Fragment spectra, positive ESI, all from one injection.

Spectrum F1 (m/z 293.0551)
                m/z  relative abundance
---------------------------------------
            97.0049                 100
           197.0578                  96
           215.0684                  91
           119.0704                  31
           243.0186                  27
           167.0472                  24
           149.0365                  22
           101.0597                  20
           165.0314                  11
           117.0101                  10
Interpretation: Likely inorganic or metal-containing ion. This scan alone may not settle the call. Estimated probability 0.78. Retention time: 2.4 min.

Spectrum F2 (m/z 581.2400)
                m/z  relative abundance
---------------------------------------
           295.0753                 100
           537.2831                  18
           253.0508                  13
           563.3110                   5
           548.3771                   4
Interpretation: Tentative composition C33H33N4O6+. Class: Tetrapyrroles and derivatives. This scan alone may not settle the call. Estimated probability 0.73. Retention time: 2.5 min.
Assigned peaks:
- 295.0753 C21H11O2+

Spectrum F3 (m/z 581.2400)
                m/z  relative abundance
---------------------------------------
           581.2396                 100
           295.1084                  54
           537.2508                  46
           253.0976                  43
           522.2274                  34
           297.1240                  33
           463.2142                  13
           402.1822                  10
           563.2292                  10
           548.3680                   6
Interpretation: Likely formula C33H32N4O6 ([M+H]+, ion C33H33N4O6+). Class: Tetrapyrroles and derivatives. Estimated probability 0.74. Retention time: 2.5 min.
Assigned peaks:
- 253.0976 C15H13N2O2+
- 295.1084 C17H15N2O3+
- 297.1240 C17H17N2O3+
- 402.1822 C24H24N3O3+ loss of C9H9NO3
- 537.2508 C32H33N4O4+ loss of CO2
- 563.2292 C33H31N4O5+ loss of H2O
- 581.2396 C33H33N4O6+ precursor

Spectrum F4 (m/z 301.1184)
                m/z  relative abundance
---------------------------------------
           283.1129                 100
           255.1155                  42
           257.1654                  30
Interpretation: Likely formula C16H16N2O4 ([M+H]+, ion C16H17N2O4+). Some main peaks are unassigned, so the spectrum may be mixed. Retention time: 2.5 min.

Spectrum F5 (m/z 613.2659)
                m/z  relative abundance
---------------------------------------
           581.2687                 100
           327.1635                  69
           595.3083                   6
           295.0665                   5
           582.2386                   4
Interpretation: Ion formula C34H37N4O7+; adduct and structure open. This scan alone may not settle the call. Some main peaks are unassigned, so the spectrum may be mixed. Retention time: 2.4 min.

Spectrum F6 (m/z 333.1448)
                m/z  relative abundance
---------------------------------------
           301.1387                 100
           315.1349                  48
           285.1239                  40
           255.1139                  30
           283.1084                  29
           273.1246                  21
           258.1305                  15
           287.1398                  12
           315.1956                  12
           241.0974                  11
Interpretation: Tentative composition C17H21N2O5+. This ion alone may not settle the call. Estimated probability 0.60. Retention time: 2.4 min.
Assigned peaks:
- 241.0974 C14H13N2O2+ loss of C3H8O3
- 255.1139 C15H15N2O2+ loss of C2H6O3
- 273.1246 C15H17N2O3+ loss of C2H4O2
- 283.1084 C16H15N2O3+ loss of CH6O2
- 285.1239 C16H17N2O3+ loss of CH4O2
- 287.1398 C16H19N2O3+ loss of CH2O2
- 315.1349 C17H19N2O4+ loss of H2O

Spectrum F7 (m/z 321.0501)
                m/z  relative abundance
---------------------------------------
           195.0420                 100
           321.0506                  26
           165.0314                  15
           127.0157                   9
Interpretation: Tentative formulas, best first: C8H19O9P2+ (100% of fragment height). The first would be C8H18O9P2 as [M+H]+. If C8H19O9P2+: fragment formulas: 195.0420 C6H12O5P+, 165.0314 C5H10O4P+, 127.0157 C2H8O4P+. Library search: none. Retention time: 2.5 min.

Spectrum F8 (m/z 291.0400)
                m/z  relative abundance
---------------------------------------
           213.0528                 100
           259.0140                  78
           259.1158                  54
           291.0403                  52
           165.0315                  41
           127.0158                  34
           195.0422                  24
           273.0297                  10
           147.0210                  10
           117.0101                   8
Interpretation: Likely metal adduct ion. Estimated probability 0.50. Retention time: 2.5 min.

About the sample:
Sample origin: Homo sapiens
Mass spectrometer: LTQ Velos ETD
Study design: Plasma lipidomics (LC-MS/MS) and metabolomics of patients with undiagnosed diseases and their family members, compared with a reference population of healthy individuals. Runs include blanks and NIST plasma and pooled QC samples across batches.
Method: LC-MS/MS lipidomics, positive mode
Material: blood plasma
Project: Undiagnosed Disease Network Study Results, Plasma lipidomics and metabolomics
